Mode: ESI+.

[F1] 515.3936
55.0550(9%) <C4H7+>
57.0706(22%) <C4H9+>
67.0549(8%) <C5H7+>
69.0706(7%) <C5H9+>
71.0862(18%) <C5H11+>
81.0704(12%) <C6H9+>
83.0861(13%) <C6H11+>
85.1017(14%) <C6H13+>
95.0860(14%) <C7H11+>
97.1015(38%) <C7H13+>
107.0859(13%) <C8H11+>
109.1014(11%) <C8H13+>
125.0962(56%) <C8H13O+>
135.0804(8%) <C9H11O+>
153.0909(9%) <C9H13O2+>
171.1015(5%) <C9H15O3+>
189.1120(16%) <C9H17O4+>
203.1276(35%) <C10H19O4+>
227.1275(17%) <C12H19O4+>
259.1538(45%) <C13H23O5+>
313.2733(100%)
497.3831(68%)
Result: Likely formula C29H54O7 ([M+H]+, ion C29H55O7+). Class: Glycerolipids. RT = 11.8 min.
Chance of each structure for C29H54O7 [M+H]+: CCCCCCCCCCCCCCCC(=O)OCC(CO)OC(=O)CCCCCCCC(=O)OC (in silico), p=6%; CCCCCCCCCCCCCCCC(=O)OC(CO)COC(=O)CCCCCCCC(=O)OC (in silico), p=5%; not listed, p=89%

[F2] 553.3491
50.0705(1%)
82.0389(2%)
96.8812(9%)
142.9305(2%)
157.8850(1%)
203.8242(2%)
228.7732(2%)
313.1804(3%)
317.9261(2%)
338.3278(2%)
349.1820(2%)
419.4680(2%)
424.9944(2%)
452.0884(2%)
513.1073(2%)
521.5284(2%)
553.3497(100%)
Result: The ion is C29H54KO7+. This ion alone may not settle the call. RT = 11.8 min

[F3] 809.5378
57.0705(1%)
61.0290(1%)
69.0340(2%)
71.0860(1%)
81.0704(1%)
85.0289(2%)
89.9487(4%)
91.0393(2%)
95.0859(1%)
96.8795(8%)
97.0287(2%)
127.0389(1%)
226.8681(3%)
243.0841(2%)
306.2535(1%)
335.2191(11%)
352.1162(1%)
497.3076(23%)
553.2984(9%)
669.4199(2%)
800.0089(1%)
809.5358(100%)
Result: Small ions: 97.0287 C5H5O2+, 95.0859 C7H11+, 91.0393 C3H7O3+, 85.0289 C4H5O2+, 81.0704 C6H9+, 71.0860 C5H11+, 69.0340 C4H5O+. RT = 12.1 min

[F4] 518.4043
55.0550(8%) <C4H7+>
57.0706(18%) <C4H9+>
67.0548(5%) <C5H7+>
68.0627(14%)
69.0705(7%) <C5H9+>
71.0862(15%) <C5H11+>
81.0704(6%) <C6H9+>
83.0860(33%) <C6H11+>
85.1016(10%) <C6H13+>
95.0859(13%) <C7H11+>
97.1015(5%) <C7H13+>
109.1014(6%) <C8H13+>
111.0806(31%) <C7H11O+>
139.0753(9%) <C8H11O2+>
143.1064(6%) <C8H15O2+>
157.0858(17%) <C8H13O3+>
175.0964(13%) <C8H15O4+>
189.1120(32%) <C9H17O4+>
213.1118(19%) <C11H17O4+>
245.1380(39%) <C12H21O5+>
313.2732(100%)
483.3677(82%) <C28H51O6+ (H2O + NH3 lost)>
Result: The ion is C28H56NO7+. RT = 11.6 min

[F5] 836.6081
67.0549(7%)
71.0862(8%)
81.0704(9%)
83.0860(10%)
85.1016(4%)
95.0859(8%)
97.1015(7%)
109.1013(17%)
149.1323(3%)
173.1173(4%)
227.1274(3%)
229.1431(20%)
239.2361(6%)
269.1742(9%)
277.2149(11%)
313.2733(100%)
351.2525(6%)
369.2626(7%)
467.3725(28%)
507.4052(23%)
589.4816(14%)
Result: Likely formula C44H82O13 ([M+NH4]+, ion C44H86NO13+). RT = 11.5 min

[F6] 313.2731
55.0550(1%) <C4H7+>
57.0342(9%) <C3H5O+>
57.0706(31%) <C4H9+>
67.0549(4%) <C5H7+>
69.0705(6%) <C5H9+>
71.0861(26%) <C5H11+>
81.0704(11%) <C6H9+>
83.0860(10%) <C6H11+>
85.1016(16%) <C6H13+>
89.0601(2%)
95.0859(15%) <C7H11+>
96.8803(6%)
97.1014(6%) <C7H13+>
103.0758(2%) <C5H11O2+>
109.1014(10%) <C8H13+>
123.1169(5%) <C9H15+>
239.2366(3%) <C16H31O+ (C3H6O2 lost)>
257.2467(6%)
313.2732(100%) <C19H37O3+ precursor>
Result: Likely the lipid MG 16:0 (C19H38O4, [M+H-H2O]+). RT = 11.8 min

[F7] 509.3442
51.9685(2%)
54.0378(2%)
57.0706(5%) <C4H9+>
83.0860(3%) <C6H11+>
85.1015(3%) <C6H13+>
89.0602(3%)
95.0858(11%) <C7H11+>
96.8796(20%)
120.1037(2%)
129.9874(2%)
135.1163(3%) <C10H15+>
189.8253(3%)
197.0781(15%) <C8H14NaO4+>
227.1799(4%) <C17H23+>
253.1043(3%) <C11H18NaO5+>
299.9537(2%)
335.2099(3%)
509.3438(100%) <C27H50NaO7+ precursor>
Result: The ion is C27H50NaO7+. This ion alone may not settle the call. RT = 11.6 min

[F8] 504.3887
57.0706(19%) <C4H9+>
67.0548(4%)
69.0705(13%) <C5H9+>
71.0861(13%) <C5H11+>
81.0703(3%)
83.0859(4%)
85.1017(4%) <C6H13+>
95.0859(14%) <C7H11+>
96.8790(17%)
109.1014(8%) <C8H13+>
111.0807(25%) <C7H11O+>
125.0597(3%)
129.0910(3%)
143.0701(43%) <C7H11O3+>
157.0855(4%) <C8H13O3+>
175.0962(12%) <C8H15O4+>
199.0963(10%) <C10H15O4+>
226.7918(4%)
231.1224(37%) <C11H19O5+>
313.2732(100%)
469.3516(66%)
Result: The ion is C27H54NO7+. Class: Glycerolipids. RT = 11.5 min

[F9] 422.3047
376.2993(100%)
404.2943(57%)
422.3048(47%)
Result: The ion is C28H40NO2+. RT = 11.5 min

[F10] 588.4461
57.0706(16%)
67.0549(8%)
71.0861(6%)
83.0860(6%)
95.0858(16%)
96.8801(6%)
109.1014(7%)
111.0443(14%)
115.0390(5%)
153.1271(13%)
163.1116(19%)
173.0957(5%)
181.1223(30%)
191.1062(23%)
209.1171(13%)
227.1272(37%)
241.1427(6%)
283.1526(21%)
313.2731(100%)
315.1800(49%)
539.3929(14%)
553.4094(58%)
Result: The ion is C32H62NO8+. A better scan would help confirm this. RT = 11.6 min

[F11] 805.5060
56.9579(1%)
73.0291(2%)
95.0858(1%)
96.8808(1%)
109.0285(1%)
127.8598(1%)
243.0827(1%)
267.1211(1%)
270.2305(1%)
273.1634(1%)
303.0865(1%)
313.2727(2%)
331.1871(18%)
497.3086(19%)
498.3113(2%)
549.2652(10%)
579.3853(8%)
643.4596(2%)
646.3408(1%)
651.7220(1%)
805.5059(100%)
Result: Likely formula C43H74O12 ([M+Na]+, ion C43H74NaO12+). RT = 12.1 min

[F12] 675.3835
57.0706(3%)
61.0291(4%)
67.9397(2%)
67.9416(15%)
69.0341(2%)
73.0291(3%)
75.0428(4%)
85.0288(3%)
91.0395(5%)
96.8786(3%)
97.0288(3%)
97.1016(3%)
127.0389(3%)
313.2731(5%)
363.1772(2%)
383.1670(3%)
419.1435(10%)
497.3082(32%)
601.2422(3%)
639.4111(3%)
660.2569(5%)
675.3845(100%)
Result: Small ions: 127.0389 C6H7O3+, 97.1016 C7H13+, 97.0288 C5H5O2+, 91.0395 C3H7O3+, 85.0288 C4H5O2+, 69.0341 C4H5O+. RT = 11.5 min

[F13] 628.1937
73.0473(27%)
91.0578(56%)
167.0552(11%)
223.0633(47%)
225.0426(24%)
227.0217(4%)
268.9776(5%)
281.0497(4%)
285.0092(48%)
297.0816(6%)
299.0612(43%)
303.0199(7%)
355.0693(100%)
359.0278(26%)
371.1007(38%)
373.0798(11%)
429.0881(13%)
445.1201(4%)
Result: Likely siloxane background ion. RT = 11.4 min

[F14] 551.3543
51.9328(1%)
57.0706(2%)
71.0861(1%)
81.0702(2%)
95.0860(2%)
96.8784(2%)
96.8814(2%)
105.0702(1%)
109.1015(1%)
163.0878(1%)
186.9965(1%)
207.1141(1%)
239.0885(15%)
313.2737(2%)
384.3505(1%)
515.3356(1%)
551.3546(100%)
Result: The ion is C29H52NaO8+. This ion alone may not settle the call. RT = 11.3 min

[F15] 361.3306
57.0706(100%) <C4H9+>
59.0499(38%) <C3H7O+>
71.0861(90%) <C5H11+>
85.1017(57%) <C6H13+>
99.1172(6%) <C7H15+>
113.1327(3%)
117.0912(9%) <C6H13O2+>
Result: Tentatively 1-[1-(1-dodecoxypropan-2-yloxy)propan-2-yloxy]propan-2-ol, CCCCCCCCCCCCOCC(C)OCC(C)OCC(C)O or a related isomer (C21H44O4, [M+H]+). Class: Organooxygen compounds. RT = 11.4 min.
Chance of each structure for C21H44O4 [M+H]+: 1-[1-(1-dodecoxypropan-2-yloxy)propan-2-yloxy]propan-2-ol, CCCCCCCCCCCCOCC(C)OCC(C)OCC(C)O, p=53%; 2-[2-(2-dodecoxypropoxy)propoxy]propan-1-ol, CCCCCCCCCCCCOC(C)COC(C)COC(C)CO, p=8%; not listed, p=39%

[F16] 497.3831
55.0550(13%) <C4H7+>
57.0706(25%) <C4H9+>
67.0549(10%) <C5H7+>
67.9049(5%)
69.0705(8%) <C5H9+>
71.0862(20%) <C5H11+>
79.0548(4%) <C6H7+>
81.0704(14%) <C6H9+>
83.0860(20%) <C6H11+>
85.1017(13%) <C6H13+>
95.0859(18%) <C7H11+>
97.1016(45%) <C7H13+>
107.0858(16%) <C8H11+>
109.1014(11%) <C8H13+>
123.1169(5%) <C9H15+>
125.0961(62%) <C8H13O+>
135.0804(11%) <C9H11O+>
153.0908(10%) <C9H13O2+>
157.1222(5%) <C9H17O2+>
203.1276(36%) <C10H19O4+>
239.2366(7%) <C16H31O+>
497.3834(100%) <C29H53O6+ precursor>
Result: Best ion formula, uncertain: C29H53O6+. RT = 11.8 min

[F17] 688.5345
54.9437(5%)
60.0451(15%) <C2H6NO+>
67.0549(5%) <C5H7+>
81.0705(8%) <C6H9+>
83.0860(7%) <C6H11+>
95.0860(10%) <C7H11+>
96.8800(9%)
97.1016(7%) <C7H13+>
109.1014(5%) <C8H13+>
125.0960(7%) <C8H13O+>
189.1122(5%) <C9H17O4+>
227.1275(15%) <C12H19O4+>
228.2319(28%) <C14H30NO+>
266.2837(24%)
284.2944(36%) <C18H38NO+>
302.3052(10%) <C18H40NO2+>
313.2736(9%) <C19H37O3+>
397.2221(4%)
483.3680(6%) <C28H51O6+>
494.4927(100%)
512.5035(43%) <C32H66NO3+>
670.5239(5%)
Result: The ion is C38H74NO9+. RT = 11.5 min

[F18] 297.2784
57.0706(53%) <C4H9+>
67.0550(7%) <C5H7+>
69.0705(31%) <C5H9+>
71.0861(26%) <C5H11+>
81.0703(30%) <C6H9+>
83.0861(27%) <C6H11+>
85.1017(23%) <C6H13+>
93.0703(9%) <C7H9+>
95.0859(36%) <C7H11+>
97.0653(8%) <C6H9O+>
97.1016(31%) <C7H13+>
107.0857(9%) <C8H11+>
109.1013(27%) <C8H13+>
111.1170(18%) <C8H15+>
121.1014(31%) <C9H13+>
135.1167(25%) <C10H15+>
139.1117(7%) <C9H15O+>
149.1324(21%) <C11H17+>
191.1795(7%)
247.2414(39%)
265.2518(21%)
297.2781(100%) <C19H37O2+ precursor>
Result: Tentatively the lipid FA 18:1 methyl ester (C19H36O2, [M+H]+). RT = 12.1 min

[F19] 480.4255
57.0706(100%) <C4H9+>
59.0499(59%) <C3H7O+>
69.0705(9%) <C5H9+>
71.0861(92%) <C5H11+>
85.1016(64%) <C6H13+>
87.0809(9%) <C5H11O+>
89.0602(7%)
97.1015(6%) <C7H13+>
99.1171(18%) <C7H15+>
103.0757(35%) <C5H11O2+>
111.1170(5%) <C8H15+>
117.0910(7%) <C6H13O2+>
161.1170(6%) <C8H17O3+>
169.1948(7%) <C12H25+>
227.2365(11%) <C15H31O+>
271.2628(15%)
285.2783(7%)
439.3167(6%)
463.3977(13%)
Result: Tentatively CCCCCCCCCCCCCOCC(C)OCC(C)OCC(C)OCCOCCO or a related isomer (C26H54O6, [M+NH4]+). RT = 11.5 min.
Chance of each structure for C26H54O6 [M+NH4]+: CCCCCCCCCCCCCOCC(C)OCC(C)OCC(C)OCCOCCO, p=35%; CCCCCCCCCCCCCCOCC(C)OCC(C)OCCOCCOCCO, p=5%; not listed, p=60%

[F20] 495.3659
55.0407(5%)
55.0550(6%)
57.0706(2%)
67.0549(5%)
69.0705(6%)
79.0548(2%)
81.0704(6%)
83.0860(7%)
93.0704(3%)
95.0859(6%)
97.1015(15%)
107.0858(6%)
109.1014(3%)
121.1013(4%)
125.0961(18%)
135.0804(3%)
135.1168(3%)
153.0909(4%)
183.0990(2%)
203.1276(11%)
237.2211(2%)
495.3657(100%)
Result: Small ions: 135.1168 C10H15+, 135.0804 C9H11O+, 125.0961 C8H13O+, 121.1013 C9H13+, 109.1014 C8H13+, 107.0858 C8H11+, 97.1015 C7H13+, 95.0859 C7H11+, 93.0704 C7H9+, 83.0860 C6H11+, 81.0704 C6H9+, 79.0548 C6H7+. RT = 11.3 min

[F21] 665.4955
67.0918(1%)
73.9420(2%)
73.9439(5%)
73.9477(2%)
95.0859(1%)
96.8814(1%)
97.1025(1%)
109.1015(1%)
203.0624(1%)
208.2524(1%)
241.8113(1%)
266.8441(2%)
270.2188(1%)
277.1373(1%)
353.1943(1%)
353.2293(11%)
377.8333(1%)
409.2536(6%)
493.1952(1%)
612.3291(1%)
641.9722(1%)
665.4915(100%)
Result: Small ions: 109.1015 C8H13+, 95.0859 C7H11+. RT = 11.7 min

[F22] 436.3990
57.0344(5%) <C3H5O+>
57.0706(87%) <C4H9+>
59.0499(46%) <C3H7O+>
71.0862(100%) <C5H11+>
85.1017(74%) <C6H13+>
96.8800(6%)
97.1018(5%) <C7H13+>
99.1172(9%) <C7H15+>
113.1329(7%) <C8H17+>
117.0911(25%) <C6H13O2+>
149.0232(55%)
167.0336(7%)
169.1947(5%) <C12H25+>
200.1721(4%)
227.2367(23%) <C15H31O+>
255.2096(4%)
285.2784(7%)
285.9779(4%)
295.7522(4%)
304.2936(4%)
379.2409(5%)
419.3728(16%) <C24H51O5+ (NH3 lost)>
Result: Tentatively CCCCCCCCCCCCOCC(C)OCC(C)OCC(C)OCC(C)O or a related isomer (C24H50O5, [M+NH4]+). RT = 11.7 min.
Chance of each structure for C24H50O5 [M+NH4]+: CCCCCCCCCCCCOCC(C)OCC(C)OCC(C)OCC(C)O, p=54%; 2-[2-[2-(2-dodecoxypropoxy)propoxy]propoxy]propan-1-ol, CCCCCCCCCCCCOC(C)COC(C)COC(C)COC(C)CO, p=21%; not listed, p=25%

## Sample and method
Source given for the study: environmental samples
MS platform: QExactive+
Preparation in this study: Dried extracts redissolved in 50% aqueous methanol; C18 UHPLC, water/acetonitrile with 0.1% formic acid, 0.4 mL/min gradient; Q Exactive+ positive mode data-dependent MS/MS.
Material: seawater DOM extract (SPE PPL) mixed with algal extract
Treatment: DOM plus high algal extract (45 ug)
Project: DOM LCMS Interlab Ring Trial - Lab 9
Repository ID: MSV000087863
